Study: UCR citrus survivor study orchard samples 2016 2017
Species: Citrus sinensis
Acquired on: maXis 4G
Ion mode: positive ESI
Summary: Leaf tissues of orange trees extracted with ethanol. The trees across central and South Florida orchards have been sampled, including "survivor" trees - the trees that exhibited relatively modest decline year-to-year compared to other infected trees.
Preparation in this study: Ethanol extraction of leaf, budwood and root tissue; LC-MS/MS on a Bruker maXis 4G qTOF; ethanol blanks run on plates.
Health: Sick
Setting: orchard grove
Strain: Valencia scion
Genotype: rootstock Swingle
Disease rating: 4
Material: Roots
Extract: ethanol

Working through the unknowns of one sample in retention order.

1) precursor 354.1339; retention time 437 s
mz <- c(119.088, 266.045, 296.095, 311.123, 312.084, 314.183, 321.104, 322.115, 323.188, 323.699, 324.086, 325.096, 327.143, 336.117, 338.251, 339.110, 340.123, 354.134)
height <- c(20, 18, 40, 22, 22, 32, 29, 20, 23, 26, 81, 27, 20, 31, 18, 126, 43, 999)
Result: Ion formula C20H20NO5+; adduct and structure open.

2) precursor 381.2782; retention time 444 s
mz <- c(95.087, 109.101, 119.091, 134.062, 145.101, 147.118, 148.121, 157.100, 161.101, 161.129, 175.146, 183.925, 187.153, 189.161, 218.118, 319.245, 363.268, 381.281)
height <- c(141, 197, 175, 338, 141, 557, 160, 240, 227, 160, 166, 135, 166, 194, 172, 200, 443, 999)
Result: Ion formula C26H37O2+; adduct and structure open. May be an in-source fragment.

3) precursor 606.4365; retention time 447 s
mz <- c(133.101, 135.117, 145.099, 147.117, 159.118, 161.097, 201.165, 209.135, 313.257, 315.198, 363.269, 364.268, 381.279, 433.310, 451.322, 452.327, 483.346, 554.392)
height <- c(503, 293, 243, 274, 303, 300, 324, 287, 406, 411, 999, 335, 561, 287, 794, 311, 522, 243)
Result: Best ion formula, uncertain: C35H60NO7+. A better scan would help confirm this. Some main peaks are unassigned, so the spectrum may be mixed.

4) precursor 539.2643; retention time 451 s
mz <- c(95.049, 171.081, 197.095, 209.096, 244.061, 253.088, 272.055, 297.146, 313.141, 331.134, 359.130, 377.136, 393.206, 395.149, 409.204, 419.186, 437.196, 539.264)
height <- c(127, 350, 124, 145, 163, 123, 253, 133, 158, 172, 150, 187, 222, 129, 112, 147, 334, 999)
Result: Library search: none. Formula: undetermined. Mass differences fit C6H10O4 to 393.206. By mass alone: 95.049 C6H7O+.

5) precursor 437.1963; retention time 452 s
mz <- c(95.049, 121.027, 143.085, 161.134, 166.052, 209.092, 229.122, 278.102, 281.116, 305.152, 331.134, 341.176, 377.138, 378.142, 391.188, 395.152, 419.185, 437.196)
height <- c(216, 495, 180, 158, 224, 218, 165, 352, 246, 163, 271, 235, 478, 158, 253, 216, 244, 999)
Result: Best ion formula, uncertain: C26H29O6+. This ion alone may not settle the call.

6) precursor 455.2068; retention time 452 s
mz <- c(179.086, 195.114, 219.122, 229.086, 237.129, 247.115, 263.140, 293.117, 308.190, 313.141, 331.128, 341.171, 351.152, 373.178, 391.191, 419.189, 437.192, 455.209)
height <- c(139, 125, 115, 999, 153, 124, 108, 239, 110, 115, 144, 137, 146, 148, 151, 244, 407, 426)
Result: Ion C26H31O7+, likely [M+H]+ of C26H30O7; structure open.

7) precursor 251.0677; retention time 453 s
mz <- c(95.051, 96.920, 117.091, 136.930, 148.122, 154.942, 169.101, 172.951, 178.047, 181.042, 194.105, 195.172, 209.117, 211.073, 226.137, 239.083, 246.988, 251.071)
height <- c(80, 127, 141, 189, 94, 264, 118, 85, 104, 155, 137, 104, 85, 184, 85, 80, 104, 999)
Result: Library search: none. Formula: undetermined. By mass alone: 117.091 C6H13O2+.

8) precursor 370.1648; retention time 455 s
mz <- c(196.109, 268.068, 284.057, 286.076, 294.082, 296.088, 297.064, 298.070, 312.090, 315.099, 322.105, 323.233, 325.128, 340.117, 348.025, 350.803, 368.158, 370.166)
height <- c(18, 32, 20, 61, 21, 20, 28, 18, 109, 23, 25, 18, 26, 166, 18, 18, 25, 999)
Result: Best ion formula, uncertain: C21H24NO5+.

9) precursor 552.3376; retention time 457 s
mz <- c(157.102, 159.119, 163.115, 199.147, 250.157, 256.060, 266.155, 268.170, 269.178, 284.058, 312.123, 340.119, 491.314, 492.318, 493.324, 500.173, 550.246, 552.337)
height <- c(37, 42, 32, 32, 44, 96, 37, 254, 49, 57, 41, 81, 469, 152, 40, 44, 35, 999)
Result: Best ion formula, uncertain: C32H48NaO6+. The selected precursor is its M+1 isotope peak.

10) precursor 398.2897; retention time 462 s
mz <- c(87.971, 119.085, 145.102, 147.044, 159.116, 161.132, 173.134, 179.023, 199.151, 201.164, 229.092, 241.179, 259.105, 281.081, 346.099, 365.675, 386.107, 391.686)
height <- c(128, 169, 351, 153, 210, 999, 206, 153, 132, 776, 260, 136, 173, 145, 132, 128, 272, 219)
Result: Best ion formula, uncertain: C22H40NO5+. A better scan would help confirm this.

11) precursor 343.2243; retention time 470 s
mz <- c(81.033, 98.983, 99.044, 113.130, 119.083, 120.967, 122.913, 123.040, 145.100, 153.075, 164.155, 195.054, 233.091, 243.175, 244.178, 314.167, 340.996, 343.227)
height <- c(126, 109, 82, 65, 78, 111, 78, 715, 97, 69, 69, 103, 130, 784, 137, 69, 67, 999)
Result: Ion formula C20H32NaO3+; adduct and structure open. A better scan would help confirm this.

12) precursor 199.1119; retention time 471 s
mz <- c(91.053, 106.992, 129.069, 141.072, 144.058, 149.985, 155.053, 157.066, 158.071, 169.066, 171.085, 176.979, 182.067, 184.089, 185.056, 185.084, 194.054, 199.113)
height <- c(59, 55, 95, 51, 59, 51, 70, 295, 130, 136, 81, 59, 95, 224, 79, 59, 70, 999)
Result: Best ion formula, uncertain: C14H15O+. The call may need more than this one scan.

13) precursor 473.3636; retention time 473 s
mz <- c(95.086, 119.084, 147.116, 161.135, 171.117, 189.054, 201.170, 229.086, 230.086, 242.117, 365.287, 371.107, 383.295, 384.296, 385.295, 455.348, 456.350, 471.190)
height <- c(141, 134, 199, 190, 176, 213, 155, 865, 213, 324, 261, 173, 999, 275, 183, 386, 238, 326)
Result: Best ion formula, uncertain: C30H49O4+.

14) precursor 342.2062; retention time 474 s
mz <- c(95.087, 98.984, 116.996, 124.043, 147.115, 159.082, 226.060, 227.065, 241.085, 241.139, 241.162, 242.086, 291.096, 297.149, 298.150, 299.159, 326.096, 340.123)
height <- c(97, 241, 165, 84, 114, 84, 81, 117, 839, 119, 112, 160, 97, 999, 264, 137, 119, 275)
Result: Best ion formula, uncertain: C21H28NO3+. A better scan would help confirm this.
Peak formulas, by exact mass: 297.149 = C19H21O3+; 241.085 = C15H13O3+

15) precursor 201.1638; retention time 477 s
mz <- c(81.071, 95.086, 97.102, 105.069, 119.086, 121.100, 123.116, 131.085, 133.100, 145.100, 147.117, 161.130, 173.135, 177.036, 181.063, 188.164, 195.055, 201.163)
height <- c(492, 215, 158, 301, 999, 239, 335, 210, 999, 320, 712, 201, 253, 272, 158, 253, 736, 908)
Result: Ion formula C15H21+; adduct and structure open.
